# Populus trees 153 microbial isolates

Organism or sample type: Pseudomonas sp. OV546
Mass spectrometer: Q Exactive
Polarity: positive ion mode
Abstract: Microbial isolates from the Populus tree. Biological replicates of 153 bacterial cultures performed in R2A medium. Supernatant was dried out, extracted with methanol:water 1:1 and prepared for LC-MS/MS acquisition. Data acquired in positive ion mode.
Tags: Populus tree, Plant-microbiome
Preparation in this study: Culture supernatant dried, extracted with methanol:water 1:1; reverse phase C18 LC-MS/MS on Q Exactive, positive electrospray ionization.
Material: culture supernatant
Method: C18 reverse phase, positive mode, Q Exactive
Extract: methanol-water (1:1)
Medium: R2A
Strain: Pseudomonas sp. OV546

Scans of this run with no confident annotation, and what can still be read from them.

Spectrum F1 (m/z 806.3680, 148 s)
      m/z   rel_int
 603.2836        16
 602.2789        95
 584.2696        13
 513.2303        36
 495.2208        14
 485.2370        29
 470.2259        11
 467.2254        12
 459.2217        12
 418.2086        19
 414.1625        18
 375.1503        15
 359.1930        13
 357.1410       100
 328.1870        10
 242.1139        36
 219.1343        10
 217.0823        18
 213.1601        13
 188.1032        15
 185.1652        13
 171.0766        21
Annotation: By mass alone: 171.0766 C7H11N2O3+.

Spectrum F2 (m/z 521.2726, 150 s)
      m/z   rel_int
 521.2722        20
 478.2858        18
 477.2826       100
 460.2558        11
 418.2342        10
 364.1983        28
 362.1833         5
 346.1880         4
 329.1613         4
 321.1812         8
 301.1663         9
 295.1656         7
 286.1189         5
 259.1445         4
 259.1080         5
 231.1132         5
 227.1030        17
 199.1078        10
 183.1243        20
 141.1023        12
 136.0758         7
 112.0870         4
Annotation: Ion formula probably C24H37N6O7+.
Annotated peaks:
  521.2722: C24H37N6O7+ precursor
  477.2826: C23H37N6O5+
  460.2558: C23H34N5O5+
  418.2342: C22H32N3O5+
  364.1983: C17H26N5O4+
  362.1833: C17H24N5O4+
  321.1812: C17H25N2O4+
  301.1663: C16H21N4O2+
  295.1656: C15H23N2O4+
  286.1189: C15H16N3O3+
  259.1080: C14H15N2O3+
  231.1132: C13H15N2O2+
  227.1030: C10H15N2O4+
  199.1078: C9H15N2O3+
  183.1243: C8H15N4O+
  141.1023: C7H13N2O+
  136.0758: C8H10NO+

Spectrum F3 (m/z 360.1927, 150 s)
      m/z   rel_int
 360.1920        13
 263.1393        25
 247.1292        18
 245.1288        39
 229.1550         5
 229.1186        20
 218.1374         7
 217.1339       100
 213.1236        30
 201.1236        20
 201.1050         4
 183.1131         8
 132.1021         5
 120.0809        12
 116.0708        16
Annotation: [M+H]+ of C19H25N3O4; probably Phe-Pro-Pro, NC(Cc1ccccc1)C(=O)N1CCCC1C(=O)N1CCCC1C(=O)O or a near isomer. Class: Polypeptides.
Chance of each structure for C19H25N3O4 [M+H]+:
  Phe-Pro-Pro, NC(Cc1ccccc1)C(=O)N1CCCC1C(=O)N1CCCC1C(=O)O: 0.74
  Pro-Phe-Pro, O=C(NC(Cc1ccccc1)C(=O)N1CCCC1C(=O)O)C1CCCN1: 0.06
  something else: 0.20
Annotated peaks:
  360.1920: C19H26N3O4+ precursor
  263.1393: C14H19N2O3+
  245.1288: C14H17N2O2+
  229.1550: C11H21N2O3+
  229.1186: C10H17N2O4+
  217.1339: C13H17N2O+
  213.1236: C10H17N2O3+
  201.1236: C9H17N2O3+
  183.1131: C9H15N2O2+
  132.1021: C6H14NO2+
  120.0809: C8H10N+
  116.0708: C5H10NO2+

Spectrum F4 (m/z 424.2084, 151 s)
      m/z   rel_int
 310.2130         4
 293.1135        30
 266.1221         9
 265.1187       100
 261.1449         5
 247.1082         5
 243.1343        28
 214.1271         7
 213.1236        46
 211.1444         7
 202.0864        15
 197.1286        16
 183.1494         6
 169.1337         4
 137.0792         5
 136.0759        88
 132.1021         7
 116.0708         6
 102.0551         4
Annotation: [M+H]+ of C20H29N3O7; a weak lead is Tyr-Leu-Glu, CC(C)CC(NC(=O)C(N)Cc1ccc(O)cc1)C(=O)NC(CCC(=O)O)C(=O)O or something close to it.
Annotated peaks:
  310.2130: C16H28N3O3+
  293.1135: C14H17N2O5+
  265.1187: C13H17N2O4+
  261.1449: C11H21N2O5+
  247.1082: C13H15N2O3+
  243.1343: C11H19N2O4+
  213.1236: C10H17N2O3+
  211.1444: C11H19N2O2+
  202.0864: C12H12NO2+
  197.1286: C10H17N2O2+
  183.1494: C10H19N2O+
  136.0759: C8H10NO+
  132.1021: C6H14NO2+
  116.0708: C5H10NO2+

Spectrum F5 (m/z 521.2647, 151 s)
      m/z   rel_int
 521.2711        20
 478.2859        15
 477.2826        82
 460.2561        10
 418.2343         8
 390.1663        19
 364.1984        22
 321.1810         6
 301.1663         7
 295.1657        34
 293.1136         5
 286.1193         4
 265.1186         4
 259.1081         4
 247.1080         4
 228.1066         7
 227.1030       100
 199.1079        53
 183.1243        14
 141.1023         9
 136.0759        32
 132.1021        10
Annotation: By mass alone: 141.1023 C7H13N2O+, 136.0759 C8H10NO+, 132.1021 C6H14NO2+.

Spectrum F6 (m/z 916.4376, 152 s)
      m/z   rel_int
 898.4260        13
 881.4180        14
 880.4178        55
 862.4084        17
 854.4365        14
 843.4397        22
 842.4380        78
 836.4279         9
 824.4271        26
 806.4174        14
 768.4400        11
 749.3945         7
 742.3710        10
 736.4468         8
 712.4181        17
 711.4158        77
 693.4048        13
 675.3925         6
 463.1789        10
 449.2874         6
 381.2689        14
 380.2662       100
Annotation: Precursor loses H2O to 898.4260, 2 H2O to 880.4178, 3 H2O to 862.4084, C2H2O3 to 842.4380.

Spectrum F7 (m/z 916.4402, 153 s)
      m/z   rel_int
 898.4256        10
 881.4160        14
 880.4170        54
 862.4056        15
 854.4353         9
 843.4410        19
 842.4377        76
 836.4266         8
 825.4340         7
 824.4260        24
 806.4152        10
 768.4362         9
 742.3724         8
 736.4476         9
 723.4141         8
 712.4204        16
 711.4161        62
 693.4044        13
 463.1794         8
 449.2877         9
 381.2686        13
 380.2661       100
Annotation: Precursor loses 2 H2O to 880.4170, C2H2O3 to 842.4377.

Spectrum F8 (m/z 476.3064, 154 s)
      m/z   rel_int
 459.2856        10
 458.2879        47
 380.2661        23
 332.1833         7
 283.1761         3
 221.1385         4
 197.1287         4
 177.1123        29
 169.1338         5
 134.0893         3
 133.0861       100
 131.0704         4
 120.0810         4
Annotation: Ion formula C20H46NO11+; adduct and structure open. This scan alone may not settle the call.
Annotated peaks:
  380.2661: C18H38NO7+
  177.1123: C8H17O4+
  133.0861: C6H13O3+
  131.0704: C6H11O3+
